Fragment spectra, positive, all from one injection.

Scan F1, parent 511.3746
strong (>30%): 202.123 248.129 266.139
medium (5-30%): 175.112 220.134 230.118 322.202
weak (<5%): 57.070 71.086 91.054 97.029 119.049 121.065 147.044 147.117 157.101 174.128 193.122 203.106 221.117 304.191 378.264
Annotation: Formula candidates: C28H51N2O6+ (94% of fragment height). Under C28H51N2O6+: fragments: 322.202 C18H28NO4+, 266.139 C14H20NO4+, 248.129 C14H18NO3+, 230.118 C14H16NO2+, 221.117 C13H17O3+, 220.134 C13H18NO2+, 202.123 C13H16NO+, 175.112 C12H15O+, 174.128 C12H16N+, 119.049 C8H7O+. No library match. Retention 10.3 min.

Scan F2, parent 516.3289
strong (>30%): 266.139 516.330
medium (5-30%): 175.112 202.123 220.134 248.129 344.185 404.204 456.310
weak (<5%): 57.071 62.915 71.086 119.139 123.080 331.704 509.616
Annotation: Small ions: 123.080 C8H11O+, 71.086 C5H11+. Formula candidates: C25H46N3O8+ (79% of fragment height). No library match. Retention 10.4 min.

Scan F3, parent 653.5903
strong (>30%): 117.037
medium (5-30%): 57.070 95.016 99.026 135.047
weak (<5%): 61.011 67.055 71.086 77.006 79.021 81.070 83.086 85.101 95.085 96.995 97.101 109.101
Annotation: Small ions: 57.070 C4H9+. Formula candidates: C41H81O3S+ (100% of fragment height). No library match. Retention 10.4 min.

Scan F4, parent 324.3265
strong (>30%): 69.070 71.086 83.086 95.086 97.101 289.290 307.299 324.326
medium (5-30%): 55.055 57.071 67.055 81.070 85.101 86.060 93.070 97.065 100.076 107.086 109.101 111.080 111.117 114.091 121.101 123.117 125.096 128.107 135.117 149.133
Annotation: Likely the lipid FA 21:1 amide (C21H41NO, [M+H]+). Confidence 0.75. Retention 10.5 min.
Peak assignments: 55.055 C4H7+ | 57.071 C4H9+ | 67.055 C5H7+ | 69.070 C5H9+ | 71.086 C5H11+ | 81.070 C6H9+ | 83.086 C6H11+ | 85.101 C6H13+ | 86.060 C4H8NO+ | 93.070 C7H9+ | 95.086 C7H11+ | 97.065 C6H9O+ | 97.101 C7H13+ | 100.076 C5H10NO+ | 107.086 C8H11+ | 109.101 C8H13+ | 111.080 C7H11O+ | 111.117 C8H15+ | 114.091 C6H12NO+ | 121.101 C9H13+ | 123.117 C9H15+ | 125.096 C8H13O+ | 128.107 C7H14NO+ | 135.117 C10H15+ | 149.133 C11H17+ | 289.290 C21H37+ loss of H2O + NH3 | 307.299 C21H39O+ loss of NH3 | 324.326 C21H42NO+ precursor

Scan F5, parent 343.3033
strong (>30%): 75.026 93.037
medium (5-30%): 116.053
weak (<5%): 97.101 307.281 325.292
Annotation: Formula candidates: C21H43OS+ (80% of fragment height). Top candidate: [M+H]+ of C21H42OS. Under C21H43OS+: fragment formulas: 325.292 C21H41S+, 93.037 C3H9OS+, 75.026 C3H7S+. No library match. Retention 10.6 min.

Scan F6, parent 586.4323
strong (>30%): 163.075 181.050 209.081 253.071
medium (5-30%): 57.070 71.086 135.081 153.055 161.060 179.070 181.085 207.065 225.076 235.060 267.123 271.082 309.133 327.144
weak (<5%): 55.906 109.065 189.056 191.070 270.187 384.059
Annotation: Ion C32H60NO8+, likely [M+NH4]+ of C32H56O8; structure open. Confidence 0.78. Retention 10.6 min.
Peak assignments: 57.070 C4H9+ | 71.086 C5H11+ | 109.065 C7H9O+ | 135.081 C9H11O+ | 153.055 C8H9O3+ | 161.060 C10H9O2+ | 163.075 C10H11O2+ | 179.070 C10H11O3+ | 181.050 C9H9O4+ | 181.085 C10H13O3+ | 191.070 C11H11O3+ | 207.065 C11H11O4+ | 209.081 C11H13O4+ | 225.076 C11H13O5+ | 235.060 C12H11O5+ | 253.071 C12H13O6+ | 267.123 C14H19O5+ | 271.082 C12H15O7+ | 309.133 C16H21O6+

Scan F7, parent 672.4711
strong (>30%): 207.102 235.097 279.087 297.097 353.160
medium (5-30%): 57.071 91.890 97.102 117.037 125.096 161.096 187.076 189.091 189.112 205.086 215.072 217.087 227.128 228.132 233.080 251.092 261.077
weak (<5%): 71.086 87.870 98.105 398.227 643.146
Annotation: Small ions: 125.096 C8H13O+, 97.102 C7H13+, 57.071 C4H9+. Formula: undetermined. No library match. Retention 10.6 min.

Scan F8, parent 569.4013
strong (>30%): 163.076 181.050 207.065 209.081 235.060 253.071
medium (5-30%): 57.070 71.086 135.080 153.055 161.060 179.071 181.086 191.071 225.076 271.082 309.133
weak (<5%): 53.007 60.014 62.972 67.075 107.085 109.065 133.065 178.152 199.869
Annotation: Small ions: 153.055 C8H9O3+, 135.080 C9H11O+, 71.086 C5H11+, 57.070 C4H9+. Formula: undetermined. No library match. Retention 10.6 min.

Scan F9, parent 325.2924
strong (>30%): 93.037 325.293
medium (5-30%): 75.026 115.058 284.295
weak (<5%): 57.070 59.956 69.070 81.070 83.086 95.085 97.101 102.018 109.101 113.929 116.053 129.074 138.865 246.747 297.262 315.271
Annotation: Small ions: 109.101 C8H13+, 95.085 C7H11+. Formula: undetermined. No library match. Retention 10.6 min.

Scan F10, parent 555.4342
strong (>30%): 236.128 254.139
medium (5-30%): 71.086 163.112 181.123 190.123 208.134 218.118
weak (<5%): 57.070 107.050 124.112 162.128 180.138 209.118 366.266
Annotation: Small ions: 163.112 C11H15O+, 71.086 C5H11+. Formula: undetermined. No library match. Retention 10.7 min.

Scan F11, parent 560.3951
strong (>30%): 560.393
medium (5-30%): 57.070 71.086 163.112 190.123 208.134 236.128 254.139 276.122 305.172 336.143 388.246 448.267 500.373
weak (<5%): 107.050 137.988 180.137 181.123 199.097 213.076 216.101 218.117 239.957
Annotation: Tentative composition C31H55NNaO6+. Confidence 0.66. Retention 10.7 min.
Peak assignments: 57.070 C4H9+ | 71.086 C5H11+ | 107.050 C7H7O+ | 163.112 C11H15O+ | 181.123 C11H17O2+ | 190.123 C12H16NO+ | 199.097 C10H15O4+ | 208.134 C12H18NO2+ | 213.076 C10H13O5+ | 236.128 C13H18NO3+ | 254.139 C13H20NO4+ | 276.122 C13H19NNaO4+ | 305.172 C16H26NaO4+ | 336.143 C15H23NNaO6+ | 388.246 C21H35NNaO4+ | 448.267 C23H39NNaO6+ | 500.373 C29H51NNaO4+ loss of C2H4O2 | 560.393 C31H55NNaO6+ precursor

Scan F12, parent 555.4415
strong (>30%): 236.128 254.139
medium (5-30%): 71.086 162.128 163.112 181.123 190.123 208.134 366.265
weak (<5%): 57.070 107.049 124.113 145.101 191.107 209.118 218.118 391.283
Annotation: Small ions: 163.112 C11H15O+, 162.128 C11H16N+, 71.086 C5H11+. Formula: undetermined. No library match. Retention 10.7 min.

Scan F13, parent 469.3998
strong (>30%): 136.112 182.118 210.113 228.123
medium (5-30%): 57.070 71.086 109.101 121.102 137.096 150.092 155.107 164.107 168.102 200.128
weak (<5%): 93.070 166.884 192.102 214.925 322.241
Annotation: Formula candidates: C27H53N2O4+ (92% of fragment height). Top candidate: [M+H]+ of C27H52N2O4. Under C27H53N2O4+: peaks explained: 228.123 C11H18NO4+, 210.113 C11H16NO3+, 200.128 C10H18NO3+, 192.102 C11H14NO2+, 182.118 C10H16NO2+, 168.102 C9H14NO2+, 164.107 C10H14NO+, 155.107 C9H15O2+, 150.092 C9H12NO+, 137.096 C9H13O+, 136.112 C9H14N+, 121.102 C9H13+, 109.101 C8H13+, 71.086 C5H11+, 57.070 C4H9+. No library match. Retention 10.7 min.

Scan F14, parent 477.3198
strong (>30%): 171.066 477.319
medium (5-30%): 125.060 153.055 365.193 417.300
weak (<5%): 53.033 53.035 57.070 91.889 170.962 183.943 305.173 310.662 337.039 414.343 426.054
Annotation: Ion C26H46NaO6+, likely [M+Na]+ of C26H46O6; structure open. Confidence 0.86. Retention 10.7 min.
Ranked candidates for C26H46O6 [M+Na]+: CCCCC(CC)COC(=O)C1CCC(OC(C)=O)CC1C(=O)OCC(CC)CCCC (in silico), p=0.06 | CCCCC(CC)COC(=O)C1CC(OC(C)=O)CC(C(=O)OCC(CC)CCCC)C1 (in silico), p=0.04 | none of these, p=0.90
Peak assignments: 57.070 C4H9+ | 125.060 C7H9O2+ | 153.055 C8H9O3+ | 171.066 C8H11O4+ | 305.173 C16H26NaO4+ | 365.193 C18H30NaO6+ | 477.319 C26H46NaO6+ precursor

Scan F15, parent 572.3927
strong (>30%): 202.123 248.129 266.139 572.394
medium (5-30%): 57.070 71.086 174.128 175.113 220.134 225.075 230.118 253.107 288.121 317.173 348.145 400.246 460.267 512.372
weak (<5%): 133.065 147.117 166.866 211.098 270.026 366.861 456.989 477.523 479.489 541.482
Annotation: Neutral losses: C2H4O2 to 512.372. Small ions: 174.128 C12H16N+, 147.117 C11H15+, 71.086 C5H11+, 57.070 C4H9+. Formula: undetermined. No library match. Retention 10.8 min.

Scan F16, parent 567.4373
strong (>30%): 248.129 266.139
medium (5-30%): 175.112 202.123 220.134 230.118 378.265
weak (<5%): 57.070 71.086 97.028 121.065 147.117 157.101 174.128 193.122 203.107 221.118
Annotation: Tentative composition C32H59N2O6+. Confidence 0.66. Retention 10.8 min.
Peak assignments: 71.086 C5H11+ | 174.128 C12H16N+ | 175.112 C12H15O+ | 202.123 C13H16NO+ | 220.134 C13H18NO2+ | 230.118 C14H16NO2+ | 248.129 C14H18NO3+ | 266.139 C14H20NO4+ | 378.265 C22H36NO4+

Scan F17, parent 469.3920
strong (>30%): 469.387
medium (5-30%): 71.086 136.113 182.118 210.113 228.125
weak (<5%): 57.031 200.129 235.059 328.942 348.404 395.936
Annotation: Small ions: 136.113 C9H14N+, 71.086 C5H11+. Formula: undetermined. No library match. Retention 10.8 min.

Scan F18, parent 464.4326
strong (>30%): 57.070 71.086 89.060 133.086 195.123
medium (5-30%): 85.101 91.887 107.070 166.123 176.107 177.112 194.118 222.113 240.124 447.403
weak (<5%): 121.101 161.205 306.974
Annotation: [M+NH4]+ of C26H54O5; a weak lead is 2-[2-[2-(2-octadecoxyethoxy)ethoxy]ethoxy]ethanol, CCCCCCCCCCCCCCCCCCOCCOCCOCCOCCO or something close to it. Confidence 0.65. Retention 10.8 min.
Ranked candidates for C26H54O5 [M+NH4]+: 2-[2-[2-(2-octadecoxyethoxy)ethoxy]ethoxy]ethanol, CCCCCCCCCCCCCCCCCCOCCOCCOCCOCCO, p=0.65 | none of these, p=0.35
Peak assignments: 57.070 C4H9+ | 71.086 C5H11+ | 85.101 C6H13+ | 107.070 C4H11O3+ | 166.123 C10H16NO+ | 195.123 C8H19O5+

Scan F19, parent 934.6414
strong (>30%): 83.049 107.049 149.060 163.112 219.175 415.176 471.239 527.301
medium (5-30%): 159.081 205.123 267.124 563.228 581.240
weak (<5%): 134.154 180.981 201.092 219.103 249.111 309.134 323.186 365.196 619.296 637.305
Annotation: Tentatively CC(C)(C)c1cc(CCC(=O)OCC(CO)(COC(=O)CCc2cc(C(C)(C)C)c(O)c(C(C)(C)C)c2)COC(=O)CCc2cc(C(C)(C)C)c(O)c(C(C)(C)C)c2)cc(C(C)(C)C)c1O (C56H84O10, [M+NH4]+). Likely class: Benzene and substituted derivatives. Confidence 0.67. Retention 10.9 min.
Ranked candidates for C56H84O10 [M+NH4]+: CC(C)(C)c1cc(CCC(=O)OCC(CO)(COC(=O)CCc2cc(C(C)(C)C)c(O)c(C(C)(C)C)c2)COC(=O)CCc2cc(C(C)(C)C)c(O)c(C(C)(C)C)c2)cc(C(C)(C)C)c1O, p=0.67 | none of these, p=0.33
Peak assignments: 83.049 C5H7O+ | 107.049 C7H7O+ | 149.060 C9H9O2+ | 159.081 C11H11O+ | 163.112 C11H15O+ | 205.123 C13H17O2+ | 219.175 C15H23O+ | 309.134 C16H21O6+ | 365.196 C20H29O6+ | 415.176 C23H27O7+ | 471.239 C27H35O7+ | 527.301 C31H43O7+ | 581.240 C32H37O10+

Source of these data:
Organism or sample type: Mus musculus
Mass spectrometer: Q Exactive
Preparation in this study: Microflow LC on a Q Exactive.
Study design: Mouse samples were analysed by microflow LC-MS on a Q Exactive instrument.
Run details: method: microflow LC, Q Exactive
Title: 07192021 samples QE data
Tags: mouse
